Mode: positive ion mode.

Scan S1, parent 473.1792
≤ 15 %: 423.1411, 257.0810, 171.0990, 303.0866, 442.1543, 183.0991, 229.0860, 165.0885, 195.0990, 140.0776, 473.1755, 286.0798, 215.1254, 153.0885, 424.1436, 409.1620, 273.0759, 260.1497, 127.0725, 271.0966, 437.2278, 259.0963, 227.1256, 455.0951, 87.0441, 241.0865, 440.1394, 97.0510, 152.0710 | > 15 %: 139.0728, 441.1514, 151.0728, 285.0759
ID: Best ion formula, uncertain: C23H30NaO9+. A better scan would help confirm this. Confidence 0.59. Retention time: 3.8 min.
Assigned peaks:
  m/z 139.0728 C6H12NaO2+
  m/z 151.0728 C7H12NaO2+
  m/z 171.0990 C7H16NaO3+
  m/z 257.0810 C15H13O4+
  m/z 285.0759 C16H13O5+
  m/z 303.0866 C16H15O6+
  m/z 441.1514 C22H26NaO8+
  m/z 473.1755 C23H30NaO9+ (precursor)

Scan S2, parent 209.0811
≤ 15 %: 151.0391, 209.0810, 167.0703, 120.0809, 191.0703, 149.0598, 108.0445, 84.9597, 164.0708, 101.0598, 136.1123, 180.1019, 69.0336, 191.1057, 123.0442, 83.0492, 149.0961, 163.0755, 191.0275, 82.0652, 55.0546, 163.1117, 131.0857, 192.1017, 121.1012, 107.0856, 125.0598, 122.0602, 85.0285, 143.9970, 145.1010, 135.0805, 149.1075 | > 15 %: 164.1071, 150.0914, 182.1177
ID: Best ion formula, uncertain: C11H13O4+. Much of the strong signal is not assigned to this ion. Retention time: 3.8 min.

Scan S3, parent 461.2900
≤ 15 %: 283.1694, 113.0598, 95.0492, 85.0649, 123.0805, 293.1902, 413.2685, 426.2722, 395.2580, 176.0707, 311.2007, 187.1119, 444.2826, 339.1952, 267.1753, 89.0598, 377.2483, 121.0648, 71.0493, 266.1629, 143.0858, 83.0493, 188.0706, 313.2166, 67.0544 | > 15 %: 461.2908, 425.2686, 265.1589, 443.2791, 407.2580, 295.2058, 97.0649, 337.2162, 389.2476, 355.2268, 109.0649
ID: Likely formula C27H40O6 ([M+H]+, ion C27H41O6+). Confidence 0.83. Retention time: 3.9 min.
Assigned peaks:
  m/z 67.0544 C5H7+
  m/z 71.0493 C4H7O+
  m/z 83.0493 C5H7O+
  m/z 85.0649 C5H9O+
  m/z 95.0492 C6H7O+
  m/z 97.0649 C6H9O+
  m/z 109.0649 C7H9O+
  m/z 113.0598 C6H9O2+
  m/z 121.0648 C8H9O+
  m/z 123.0805 C8H11O+
  m/z 143.0858 C11H11+
  m/z 187.1119 C13H15O+
  m/z 267.1753 C19H23O+
  m/z 283.1694 C19H23O2+
  m/z 295.2058 C21H27O+
  m/z 311.2007 C21H27O2+
  m/z 313.2166 C21H29O2+
  m/z 355.2268 C23H31O3+
  m/z 377.2483 C26H33O2+
  m/z 389.2476 C27H33O2+
  m/z 395.2580 C26H35O3+
  m/z 407.2580 C27H35O3+
  m/z 413.2685 C26H37O4+
  m/z 425.2686 C27H37O4+
  m/z 443.2791 C27H39O5+
  m/z 461.2908 C27H41O6+ (precursor)

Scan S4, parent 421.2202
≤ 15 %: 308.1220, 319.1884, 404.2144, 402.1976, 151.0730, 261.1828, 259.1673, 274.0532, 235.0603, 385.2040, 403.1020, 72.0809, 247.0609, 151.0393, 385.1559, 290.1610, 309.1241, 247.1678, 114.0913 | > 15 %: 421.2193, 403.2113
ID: Likely formula C21H34O7 ([M+Na]+, ion C21H34NaO7+). Retention time: 3.9 min.

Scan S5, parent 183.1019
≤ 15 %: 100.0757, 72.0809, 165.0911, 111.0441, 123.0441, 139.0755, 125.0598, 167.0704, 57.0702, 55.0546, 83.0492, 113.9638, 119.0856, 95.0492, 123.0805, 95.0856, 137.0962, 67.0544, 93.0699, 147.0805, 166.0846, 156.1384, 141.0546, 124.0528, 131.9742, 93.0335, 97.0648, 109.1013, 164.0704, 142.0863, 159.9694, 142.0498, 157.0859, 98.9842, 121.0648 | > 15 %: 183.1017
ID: Ion formula C10H15O3+; adduct and structure open. Confidence 0.98. Retention time: 3.9 min.
Assigned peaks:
  m/z 55.0546 C4H7+
  m/z 57.0702 C4H9+
  m/z 67.0544 C5H7+
  m/z 83.0492 C5H7O+
  m/z 93.0335 C6H5O+
  m/z 93.0699 C7H9+
  m/z 95.0492 C6H7O+
  m/z 95.0856 C7H11+
  m/z 97.0648 C6H9O+
  m/z 109.1013 C8H13+
  m/z 111.0441 C6H7O2+
  m/z 119.0856 C9H11+
  m/z 121.0648 C8H9O+
  m/z 123.0441 C7H7O2+
  m/z 123.0805 C8H11O+
  m/z 124.0528 C7H8O2+•
  m/z 125.0598 C7H9O2+
  m/z 137.0962 C9H13O+
  m/z 139.0755 C8H11O2+
  m/z 141.0546 C7H9O3+
  m/z 147.0805 C10H11O+
  m/z 157.0859 C8H13O3+
  m/z 165.0911 C10H13O2+
  m/z 167.0704 C9H11O3+
  m/z 183.1017 C10H15O3+ (precursor)

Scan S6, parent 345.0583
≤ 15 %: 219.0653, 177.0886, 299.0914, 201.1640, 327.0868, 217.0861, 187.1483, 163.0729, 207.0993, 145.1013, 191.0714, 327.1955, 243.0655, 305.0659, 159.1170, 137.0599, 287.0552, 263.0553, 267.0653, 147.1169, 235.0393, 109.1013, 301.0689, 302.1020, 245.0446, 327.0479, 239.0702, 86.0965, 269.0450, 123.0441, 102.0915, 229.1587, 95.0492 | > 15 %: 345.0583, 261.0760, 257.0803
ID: Precursor loses H2O to 327.0479, CO2 to 301.0689. Fragments with one fitting formula: 137.0599 C8H9O2+, 123.0441 C7H7O2+, 109.1013 C8H13+, 102.0915 C5H12NO+, 95.0492 C6H7O+, 86.0965 C5H12N+. No confident formula. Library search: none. Retention time: 4.0 min.

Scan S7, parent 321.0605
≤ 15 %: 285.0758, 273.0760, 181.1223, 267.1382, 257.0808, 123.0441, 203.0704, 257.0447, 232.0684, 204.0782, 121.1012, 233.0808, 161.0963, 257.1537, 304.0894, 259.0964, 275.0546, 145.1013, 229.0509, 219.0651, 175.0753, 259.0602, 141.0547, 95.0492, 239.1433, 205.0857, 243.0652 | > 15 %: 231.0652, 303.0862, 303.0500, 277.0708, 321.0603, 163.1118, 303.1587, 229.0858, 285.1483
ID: Tentatively alternarian acid, COc1cc(O)c(C(=O)O)c(-c2c(C)cc(C(=O)O)oc2=O)c1 or a related isomer (C15H12O8, [M+H]+). Confidence 0.52. Retention time: 4.1 min.
Assigned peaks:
  m/z 95.0492 C6H7O+
  m/z 123.0441 C7H7O2+
  m/z 141.0547 C7H9O3+
  m/z 175.0753 C11H11O2+
  m/z 203.0704 C12H11O3+
  m/z 205.0857 C12H13O3+
  m/z 219.0651 C12H11O4+
  m/z 231.0652 C13H11O4+
  m/z 233.0808 C13H13O4+
  m/z 243.0652 C14H11O4+
  m/z 257.0447 C14H9O5+
  m/z 259.0602 C14H11O5+
  m/z 275.0546 C14H11O6+
  m/z 277.0708 C14H13O6+
  m/z 303.0500 C15H11O7+
  m/z 321.0603 C15H13O8+ (precursor)
Candidates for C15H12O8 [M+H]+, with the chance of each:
  alternarian acid, COc1cc(O)c(C(=O)O)c(-c2c(C)cc(C(=O)O)oc2=O)c1, p=9%
  Alternatain B, COc1cc(O)c(C(=O)O)c(-c2cc(=O)oc(C(=O)O)c2C)c1, p=5%
  none of these, p=86%

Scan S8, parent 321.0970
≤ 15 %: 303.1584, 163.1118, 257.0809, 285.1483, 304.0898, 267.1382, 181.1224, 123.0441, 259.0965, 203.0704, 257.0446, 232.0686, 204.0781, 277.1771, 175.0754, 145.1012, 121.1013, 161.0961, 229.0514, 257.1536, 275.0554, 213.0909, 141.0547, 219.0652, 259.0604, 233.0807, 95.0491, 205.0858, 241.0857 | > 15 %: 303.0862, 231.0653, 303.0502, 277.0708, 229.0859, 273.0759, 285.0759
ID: Likely formula C16H16O7 ([M+H]+, ion C16H17O7+). Confidence 0.84. Retention time: 4.1 min.
Assigned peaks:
  m/z 123.0441 C7H7O2+
  m/z 141.0547 C7H9O3+
  m/z 145.1012 C11H13+
  m/z 161.0961 C11H13O+
  m/z 175.0754 C11H11O2+
  m/z 203.0704 C12H11O3+
  m/z 213.0909 C14H13O2+
  m/z 219.0652 C12H11O4+
  m/z 229.0859 C14H13O3+
  m/z 231.0653 C13H11O4+
  m/z 257.0446 C14H9O5+
  m/z 257.0809 C15H13O4+
  m/z 259.0604 C14H11O5+
  m/z 259.0965 C15H15O4+
  m/z 273.0759 C15H13O5+
  m/z 275.0554 C14H11O6+
  m/z 277.0708 C14H13O6+
  m/z 285.0759 C16H13O5+
  m/z 303.0862 C16H15O6+

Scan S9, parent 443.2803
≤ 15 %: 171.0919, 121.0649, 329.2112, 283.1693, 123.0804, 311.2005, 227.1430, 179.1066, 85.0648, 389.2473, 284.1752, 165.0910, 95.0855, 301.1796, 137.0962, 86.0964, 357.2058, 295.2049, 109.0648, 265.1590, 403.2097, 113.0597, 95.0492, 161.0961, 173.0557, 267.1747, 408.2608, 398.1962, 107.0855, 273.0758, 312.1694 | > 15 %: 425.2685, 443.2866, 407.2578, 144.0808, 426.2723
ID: Likely formula C27H38O5 ([M+H]+, ion C27H39O5+). Confidence 0.79. Retention time: 4.1 min.
Assigned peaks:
  m/z 85.0648 C5H9O+
  m/z 95.0492 C6H7O+
  m/z 95.0855 C7H11+
  m/z 109.0648 C7H9O+
  m/z 113.0597 C6H9O2+
  m/z 121.0649 C8H9O+
  m/z 123.0804 C8H11O+
  m/z 137.0962 C9H13O+
  m/z 161.0961 C11H13O+
  m/z 165.0910 C10H13O2+
  m/z 179.1066 C11H15O2+
  m/z 227.1430 C16H19O+
  m/z 265.1590 C19H21O+
  m/z 267.1747 C19H23O+
  m/z 283.1693 C19H23O2+
  m/z 295.2049 C21H27O+
  m/z 301.1796 C19H25O3+
  m/z 311.2005 C21H27O2+
  m/z 329.2112 C21H29O3+
  m/z 357.2058 C22H29O4+
  m/z 389.2473 C27H33O2+
  m/z 407.2578 C27H35O3+
  m/z 425.2685 C27H37O4+
Candidates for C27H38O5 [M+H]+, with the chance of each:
  CC1CCC2(OC1)OC1CC3C4CC=C5CC(=O)CCC5(C)C4CC(=O)C3(C)C1(O)C2C, p=13%
  none of these, p=87%

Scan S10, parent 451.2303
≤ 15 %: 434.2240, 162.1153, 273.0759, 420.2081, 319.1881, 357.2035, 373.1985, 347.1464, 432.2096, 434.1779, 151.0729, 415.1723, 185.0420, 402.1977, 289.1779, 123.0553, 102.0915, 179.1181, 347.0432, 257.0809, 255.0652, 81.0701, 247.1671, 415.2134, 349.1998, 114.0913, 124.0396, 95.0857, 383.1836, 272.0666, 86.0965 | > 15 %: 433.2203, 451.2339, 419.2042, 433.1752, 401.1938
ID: Precursor loses H2O to 433.2203, CH4O to 419.2042. No confident formula. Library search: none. Retention time: 4.2 min.

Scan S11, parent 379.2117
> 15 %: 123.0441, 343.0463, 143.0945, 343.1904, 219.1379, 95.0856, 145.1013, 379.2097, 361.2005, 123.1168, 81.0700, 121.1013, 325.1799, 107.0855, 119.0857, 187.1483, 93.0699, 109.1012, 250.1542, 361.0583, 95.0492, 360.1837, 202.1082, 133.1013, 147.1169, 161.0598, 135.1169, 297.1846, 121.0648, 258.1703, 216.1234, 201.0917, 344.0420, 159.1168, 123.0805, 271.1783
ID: Likely formula C21H30O6 ([M+H]+, ion C21H31O6+). Confidence 0.84. Retention time: 4.2 min.
Assigned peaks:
  m/z 81.0700 C6H9+
  m/z 93.0699 C7H9+
  m/z 95.0492 C6H7O+
  m/z 95.0856 C7H11+
  m/z 107.0855 C8H11+
  m/z 109.1012 C8H13+
  m/z 119.0857 C9H11+
  m/z 121.0648 C8H9O+
  m/z 123.0441 C7H7O2+
  m/z 123.0805 C8H11O+
  m/z 123.1168 C9H15+
  m/z 133.1013 C10H13+
  m/z 135.1169 C10H15+
  m/z 145.1013 C11H13+
  m/z 147.1169 C11H15+
  m/z 159.1168 C12H15+
  m/z 161.0598 C10H9O2+
  m/z 187.1483 C14H19+
  m/z 201.0917 C13H13O2+
  m/z 219.1379 C14H19O2+
  m/z 297.1846 C20H25O2+
  m/z 325.1799 C21H25O3+
  m/z 343.1904 C21H27O4+
  m/z 361.2005 C21H29O5+
  m/z 379.2097 C21H31O6+ (precursor)

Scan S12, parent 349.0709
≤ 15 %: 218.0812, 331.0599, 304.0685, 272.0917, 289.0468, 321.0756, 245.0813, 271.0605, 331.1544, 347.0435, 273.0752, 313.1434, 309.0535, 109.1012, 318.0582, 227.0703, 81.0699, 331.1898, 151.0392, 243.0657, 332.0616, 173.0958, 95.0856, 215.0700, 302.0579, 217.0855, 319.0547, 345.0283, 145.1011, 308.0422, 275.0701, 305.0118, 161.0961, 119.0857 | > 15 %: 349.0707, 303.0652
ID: Likely formula C20H12O6 ([M+H]+, ion C20H13O6+). Confidence 0.74. Retention time: 4.3 min.
Assigned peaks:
  m/z 303.0652 C19H11O4+
  m/z 321.0756 C19H13O5+
  m/z 331.0599 C20H11O5+
  m/z 349.0707 C20H13O6+ (precursor)

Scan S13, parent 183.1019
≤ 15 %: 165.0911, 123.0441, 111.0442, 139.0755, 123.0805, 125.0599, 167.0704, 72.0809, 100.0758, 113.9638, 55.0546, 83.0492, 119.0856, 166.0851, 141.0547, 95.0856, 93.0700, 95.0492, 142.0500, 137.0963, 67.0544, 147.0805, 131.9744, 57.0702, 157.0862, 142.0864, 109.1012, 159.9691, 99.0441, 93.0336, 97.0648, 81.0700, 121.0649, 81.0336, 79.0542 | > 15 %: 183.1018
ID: Likely formula C10H14O3 ([M+H]+, ion C10H15O3+). Confidence 0.86. Retention time: 4.3 min.
Assigned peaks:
  m/z 55.0546 C4H7+
  m/z 57.0702 C4H9+
  m/z 67.0544 C5H7+
  m/z 79.0542 C6H7+
  m/z 81.0336 C5H5O+
  m/z 81.0700 C6H9+
  m/z 83.0492 C5H7O+
  m/z 93.0336 C6H5O+
  m/z 93.0700 C7H9+
  m/z 95.0492 C6H7O+
  m/z 95.0856 C7H11+
  m/z 97.0648 C6H9O+
  m/z 99.0441 C5H7O2+
  m/z 109.1012 C8H13+
  m/z 111.0442 C6H7O2+
  m/z 119.0856 C9H11+
  m/z 121.0649 C8H9O+
  m/z 123.0441 C7H7O2+
  m/z 123.0805 C8H11O+
  m/z 125.0599 C7H9O2+
  m/z 137.0963 C9H13O+
  m/z 139.0755 C8H11O2+
  m/z 141.0547 C7H9O3+
  m/z 147.0805 C10H11O+
  m/z 157.0862 C8H13O3+
  m/z 165.0911 C10H13O2+
  m/z 167.0704 C9H11O3+
  m/z 183.1018 C10H15O3+ (precursor)

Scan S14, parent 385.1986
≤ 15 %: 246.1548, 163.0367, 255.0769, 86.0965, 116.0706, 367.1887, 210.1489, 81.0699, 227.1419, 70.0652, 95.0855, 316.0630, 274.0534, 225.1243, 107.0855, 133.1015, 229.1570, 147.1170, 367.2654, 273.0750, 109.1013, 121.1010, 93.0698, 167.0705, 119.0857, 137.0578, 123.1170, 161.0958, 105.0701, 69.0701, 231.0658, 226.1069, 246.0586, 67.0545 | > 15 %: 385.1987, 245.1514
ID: Likely formula C21H30O5 ([M+Na]+, ion C21H30NaO5+). Confidence 0.82. Retention time: 4.3 min.
Assigned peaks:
  m/z 163.0367 C7H8NaO3+
  m/z 245.1514 C14H22NaO2+
  m/z 385.1987 C21H30NaO5+ (precursor)
Candidates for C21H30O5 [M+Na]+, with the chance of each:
  Talarolutin A, CC1CC(=O)C2=C(O1)OC1(C)CCC3C(C)(C)C(O)CC(=O)C3(C)C1C2, p=9%
  CC1CC(=O)C2=C(O1)OC1(C)CCC3(O)C(C)(C)CCC(=O)C3(C)C1C2, p=6%
  none of these, p=85%

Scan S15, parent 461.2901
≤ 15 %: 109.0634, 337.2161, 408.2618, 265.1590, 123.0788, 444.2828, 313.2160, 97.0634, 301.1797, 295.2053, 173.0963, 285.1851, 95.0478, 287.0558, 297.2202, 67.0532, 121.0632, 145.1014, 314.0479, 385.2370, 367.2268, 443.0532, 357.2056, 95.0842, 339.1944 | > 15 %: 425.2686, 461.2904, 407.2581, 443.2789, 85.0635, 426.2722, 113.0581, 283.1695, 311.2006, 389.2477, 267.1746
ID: Likely formula C27H40O6 ([M+H]+, ion C27H41O6+). Confidence 0.76. Retention time: 4.4 min.
Assigned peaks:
  m/z 145.1014 C11H13+
  m/z 173.0963 C12H13O+
  m/z 267.1746 C19H23O+
  m/z 283.1695 C19H23O2+
  m/z 285.1851 C19H25O2+
  m/z 295.2053 C21H27O+
  m/z 301.1797 C19H25O3+
  m/z 311.2006 C21H27O2+
  m/z 313.2160 C21H29O2+
  m/z 357.2056 C22H29O4+
  m/z 367.2268 C24H31O3+
  m/z 385.2370 C24H33O4+
  m/z 389.2477 C27H33O2+
  m/z 407.2581 C27H35O3+
  m/z 425.2686 C27H37O4+
  m/z 443.2789 C27H39O5+
  m/z 461.2904 C27H41O6+ (precursor)

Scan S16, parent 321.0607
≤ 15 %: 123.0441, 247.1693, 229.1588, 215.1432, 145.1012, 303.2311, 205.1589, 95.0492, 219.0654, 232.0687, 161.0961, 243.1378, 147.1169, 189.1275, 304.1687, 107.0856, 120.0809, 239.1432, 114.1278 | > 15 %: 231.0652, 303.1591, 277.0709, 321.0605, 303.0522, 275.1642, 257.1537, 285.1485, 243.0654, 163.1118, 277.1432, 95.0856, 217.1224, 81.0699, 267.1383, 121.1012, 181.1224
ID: Likely formula C15H12O8 ([M+H]+, ion C15H13O8+). Retention time: 4.4 min.

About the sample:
Species: Alternaria
Mass spectrometer: Q Exactive
Material: fungal culture extract
Method: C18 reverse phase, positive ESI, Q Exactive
Extract: ethyl acetate
Time: 3 weeks
Title: Chemical and Genetic Fungal Diversity
